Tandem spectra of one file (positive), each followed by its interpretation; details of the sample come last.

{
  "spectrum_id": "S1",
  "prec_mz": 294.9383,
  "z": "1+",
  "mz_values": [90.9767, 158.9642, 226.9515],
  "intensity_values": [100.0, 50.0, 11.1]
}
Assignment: Reads as inorganic or metal-containing ion. Elutes at 7.2 min.

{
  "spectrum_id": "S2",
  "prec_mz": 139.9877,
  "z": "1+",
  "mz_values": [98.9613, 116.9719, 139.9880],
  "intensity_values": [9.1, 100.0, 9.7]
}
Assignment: Reads as inorganic or metal-containing ion. A better scan would help confirm this. Elutes at 7.9 min.

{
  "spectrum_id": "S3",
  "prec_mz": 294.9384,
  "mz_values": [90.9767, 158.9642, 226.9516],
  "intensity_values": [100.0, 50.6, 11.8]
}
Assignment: Reads as inorganic or metal-containing ion. Elutes at 6.9 min.

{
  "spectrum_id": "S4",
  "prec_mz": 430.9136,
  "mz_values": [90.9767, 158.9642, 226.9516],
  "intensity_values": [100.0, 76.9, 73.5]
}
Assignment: Reads as salt cluster ion (C6H6O12Na7+). Elutes at 7.2 min.

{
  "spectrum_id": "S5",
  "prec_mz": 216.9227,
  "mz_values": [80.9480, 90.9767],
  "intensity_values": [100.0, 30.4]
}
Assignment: Reads as salt cluster ion (C2H2O4ClNa4+). Elutes at 7.3 min.

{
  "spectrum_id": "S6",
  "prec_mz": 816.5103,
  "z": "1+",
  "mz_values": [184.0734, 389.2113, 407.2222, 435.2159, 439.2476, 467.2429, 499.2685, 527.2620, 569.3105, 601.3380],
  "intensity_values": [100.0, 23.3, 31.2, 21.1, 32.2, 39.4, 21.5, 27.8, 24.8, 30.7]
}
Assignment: No confident match or formula. Elutes at 7.1 min.

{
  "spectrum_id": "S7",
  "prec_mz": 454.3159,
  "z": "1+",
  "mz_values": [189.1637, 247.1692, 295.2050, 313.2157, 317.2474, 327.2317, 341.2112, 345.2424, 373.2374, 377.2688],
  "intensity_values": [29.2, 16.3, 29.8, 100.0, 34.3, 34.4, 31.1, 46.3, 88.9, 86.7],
  "ann": ["C14H21+", "C16H23O2+", "", "", "C21H33O2+", "C22H31O2+", "C22H29O3+", "C22H33O3+", "C23H33O4+ (C2H11NO2 lost)", "C23H37O4+ (C2H7NO2 lost)"]
}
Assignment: Ion C25H44NO6+, likely [M+NH4]+ of C25H40O6; structure open. Elutes at 6.5 min.

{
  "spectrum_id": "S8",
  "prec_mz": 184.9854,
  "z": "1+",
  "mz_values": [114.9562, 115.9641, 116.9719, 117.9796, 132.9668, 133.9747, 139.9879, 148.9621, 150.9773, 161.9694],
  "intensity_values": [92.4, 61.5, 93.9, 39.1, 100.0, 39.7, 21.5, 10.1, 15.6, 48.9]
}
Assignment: Reads as inorganic or metal-containing ion. Elutes at 7.7 min.

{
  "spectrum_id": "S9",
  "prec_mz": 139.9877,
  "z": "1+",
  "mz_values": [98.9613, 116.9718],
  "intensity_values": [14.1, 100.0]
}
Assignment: Reads as inorganic or metal-containing ion. Elutes at 8.1 min.

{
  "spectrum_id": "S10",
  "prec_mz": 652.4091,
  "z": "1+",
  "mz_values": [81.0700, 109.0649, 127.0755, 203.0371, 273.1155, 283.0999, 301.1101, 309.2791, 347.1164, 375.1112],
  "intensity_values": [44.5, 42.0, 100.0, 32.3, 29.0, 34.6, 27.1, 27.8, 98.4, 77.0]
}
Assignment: Small ions: 127.0755 C7H11O2+, 109.0649 C7H9O+, 81.0700 C6H9+. Elutes at 6.9 min.

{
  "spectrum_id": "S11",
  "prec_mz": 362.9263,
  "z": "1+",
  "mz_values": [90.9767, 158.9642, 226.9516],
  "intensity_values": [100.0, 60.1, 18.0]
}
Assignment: Reads as salt cluster ion (C5H5O10Na6+). Elutes at 7.0 min.

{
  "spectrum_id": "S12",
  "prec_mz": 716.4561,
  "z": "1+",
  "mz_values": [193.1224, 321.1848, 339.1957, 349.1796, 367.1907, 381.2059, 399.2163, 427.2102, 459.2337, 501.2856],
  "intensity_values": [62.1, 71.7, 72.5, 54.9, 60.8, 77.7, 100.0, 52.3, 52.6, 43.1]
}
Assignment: No confident match or formula. Elutes at 7.0 min.

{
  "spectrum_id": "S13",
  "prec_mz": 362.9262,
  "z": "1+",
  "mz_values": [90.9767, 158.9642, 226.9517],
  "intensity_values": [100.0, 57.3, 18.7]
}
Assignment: Reads as inorganic or metal-containing ion. Elutes at 7.4 min.

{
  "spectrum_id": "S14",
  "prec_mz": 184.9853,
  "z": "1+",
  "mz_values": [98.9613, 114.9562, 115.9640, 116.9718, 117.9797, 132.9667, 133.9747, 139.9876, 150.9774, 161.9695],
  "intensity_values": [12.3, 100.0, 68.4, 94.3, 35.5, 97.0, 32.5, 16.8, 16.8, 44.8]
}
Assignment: Reads as inorganic or metal-containing ion. Elutes at 7.9 min.

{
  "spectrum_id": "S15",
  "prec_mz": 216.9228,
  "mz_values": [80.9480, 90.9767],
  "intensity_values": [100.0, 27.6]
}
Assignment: Reads as salt cluster ion (C2H2O4ClNa4+). Elutes at 7.5 min.

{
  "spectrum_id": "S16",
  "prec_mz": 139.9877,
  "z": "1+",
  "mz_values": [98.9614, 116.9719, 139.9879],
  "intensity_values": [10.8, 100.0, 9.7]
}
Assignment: Reads as inorganic or metal-containing ion. Elutes at 7.9 min.

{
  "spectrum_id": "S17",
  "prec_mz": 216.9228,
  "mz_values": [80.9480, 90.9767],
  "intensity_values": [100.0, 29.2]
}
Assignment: Reads as salt cluster ion (C2H2O4ClNa4+). Elutes at 7.1 min.

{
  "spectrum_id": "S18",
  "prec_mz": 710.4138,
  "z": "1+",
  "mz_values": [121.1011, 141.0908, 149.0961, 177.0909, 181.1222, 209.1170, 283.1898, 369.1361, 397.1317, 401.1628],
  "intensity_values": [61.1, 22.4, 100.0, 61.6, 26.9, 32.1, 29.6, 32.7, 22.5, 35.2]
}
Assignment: Small ions: 149.0961 C10H13O+, 141.0908 C8H13O2+, 121.1011 C9H13+. Elutes at 6.5 min.

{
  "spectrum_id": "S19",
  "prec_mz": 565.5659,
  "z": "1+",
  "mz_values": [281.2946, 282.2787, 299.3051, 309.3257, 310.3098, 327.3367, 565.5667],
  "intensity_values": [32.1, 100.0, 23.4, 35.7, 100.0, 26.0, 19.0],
  "ann": ["C18H37N2+", "C18H36NO+", "C18H39N2O+", "C20H41N2+", "C20H40NO+", "C20H43N2O+", "C36H73N2O2+ (precursor)"]
}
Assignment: [M+H]+ of C36H72N2O2; probably N-[2-(hexadecanoylamino)ethyl]octadecanamide, CCCCCCCCCCCCCCCCCC(=O)NCCNC(=O)CCCCCCCCCCCCCCC or a near isomer. Elutes at 8.1 min.
Possible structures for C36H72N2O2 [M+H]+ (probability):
- N-[2-(hexadecanoylamino)ethyl]octadecanamide, CCCCCCCCCCCCCCCCCC(=O)NCCNC(=O)CCCCCCCCCCCCCCC 73%
- none of these 27%

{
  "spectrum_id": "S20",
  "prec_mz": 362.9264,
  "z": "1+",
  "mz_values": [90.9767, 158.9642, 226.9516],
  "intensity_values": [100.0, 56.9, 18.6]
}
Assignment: Reads as inorganic or metal-containing ion. Elutes at 6.9 min.

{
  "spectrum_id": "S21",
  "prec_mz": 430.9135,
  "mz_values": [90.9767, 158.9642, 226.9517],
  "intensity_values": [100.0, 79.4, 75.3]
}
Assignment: Reads as salt cluster ion (C6H6O12Na7+). Elutes at 7.0 min.

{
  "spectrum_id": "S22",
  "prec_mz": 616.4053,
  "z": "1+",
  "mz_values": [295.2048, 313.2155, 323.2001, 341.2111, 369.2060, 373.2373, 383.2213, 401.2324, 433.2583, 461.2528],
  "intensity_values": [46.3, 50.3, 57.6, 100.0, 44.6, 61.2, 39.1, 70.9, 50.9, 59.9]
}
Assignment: Unknown. Elutes at 6.5 min.

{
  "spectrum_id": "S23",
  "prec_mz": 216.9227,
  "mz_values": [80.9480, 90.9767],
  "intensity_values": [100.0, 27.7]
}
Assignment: Reads as salt cluster ion (C2H2O4ClNa4+). Elutes at 7.2 min.

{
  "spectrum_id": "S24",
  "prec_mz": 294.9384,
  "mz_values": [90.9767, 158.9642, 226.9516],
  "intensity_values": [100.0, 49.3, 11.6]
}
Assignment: Reads as inorganic or metal-containing ion. Elutes at 7.1 min.

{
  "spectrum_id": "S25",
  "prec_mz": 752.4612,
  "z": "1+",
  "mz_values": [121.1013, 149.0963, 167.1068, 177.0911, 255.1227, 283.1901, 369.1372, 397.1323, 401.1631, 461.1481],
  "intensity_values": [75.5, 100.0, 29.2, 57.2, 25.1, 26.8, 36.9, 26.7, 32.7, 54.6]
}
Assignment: Small ions: 149.0963 C10H13O+, 121.1013 C9H13+. Elutes at 7.0 min.

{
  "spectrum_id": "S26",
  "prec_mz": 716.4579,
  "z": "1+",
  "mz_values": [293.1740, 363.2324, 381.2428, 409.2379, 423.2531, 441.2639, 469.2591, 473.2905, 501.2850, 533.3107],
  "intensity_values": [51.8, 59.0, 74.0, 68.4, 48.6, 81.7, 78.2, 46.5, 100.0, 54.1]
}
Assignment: Unknown. Elutes at 6.6 min.

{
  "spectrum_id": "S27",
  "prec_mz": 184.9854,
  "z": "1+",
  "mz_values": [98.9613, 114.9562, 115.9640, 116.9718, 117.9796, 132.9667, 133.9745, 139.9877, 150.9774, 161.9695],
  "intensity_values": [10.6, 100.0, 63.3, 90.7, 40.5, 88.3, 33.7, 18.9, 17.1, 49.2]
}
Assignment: Reads as inorganic or metal-containing ion. Elutes at 7.8 min.

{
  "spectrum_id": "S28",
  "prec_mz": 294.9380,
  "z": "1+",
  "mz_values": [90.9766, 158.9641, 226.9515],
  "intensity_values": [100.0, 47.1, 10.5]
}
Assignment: Reads as inorganic or metal-containing ion. Elutes at 7.9 min.

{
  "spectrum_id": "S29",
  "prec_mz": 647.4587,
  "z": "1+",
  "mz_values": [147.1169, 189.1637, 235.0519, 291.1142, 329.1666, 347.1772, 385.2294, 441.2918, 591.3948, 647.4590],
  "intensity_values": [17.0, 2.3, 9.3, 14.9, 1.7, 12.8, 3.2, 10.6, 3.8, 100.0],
  "ann": ["C11H15+", "C14H21+", "C12H12O3P+", "C16H20O3P+", "", "C20H28O3P+", "", "", "C38H56O3P+ (C4H8 lost)", "C42H64O3P+ (precursor)"]
}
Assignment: Tentatively Irgafos 168, CC(C)(C)c1ccc(OP(Oc2ccc(C(C)(C)C)cc2C(C)(C)C)Oc2ccc(C(C)(C)C)cc2C(C)(C)C)c(C(C)(C)C)c1 (C42H63O3P, [M+H]+). Elutes at 7.6 min.
Possible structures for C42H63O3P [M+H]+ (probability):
- Irgafos 168, CC(C)(C)c1ccc(OP(Oc2ccc(C(C)(C)C)cc2C(C)(C)C)Oc2ccc(C(C)(C)C)cc2C(C)(C)C)c(C(C)(C)C)c1 62%
- tris(3,5-ditert-butylphenyl) phosphite, CC(C)(C)c1cc(OP(Oc2cc(C(C)(C)C)cc(C(C)(C)C)c2)Oc2cc(C(C)(C)C)cc(C(C)(C)C)c2)cc(C(C)(C)C)c1 4%
- none of these 34%

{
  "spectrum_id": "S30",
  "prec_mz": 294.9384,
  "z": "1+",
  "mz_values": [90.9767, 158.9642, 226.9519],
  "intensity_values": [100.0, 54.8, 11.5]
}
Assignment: Reads as inorganic or metal-containing ion. Elutes at 7.4 min.

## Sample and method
Species: Homo sapiens
MS platform: Q Exactive
Extract: methanol-water (1:1)
Method: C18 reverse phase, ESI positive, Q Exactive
Clinical group: no disease reported
Material: tooth powder
Dataset: phase2 1000 teeth
Tags: Teeth, Stains
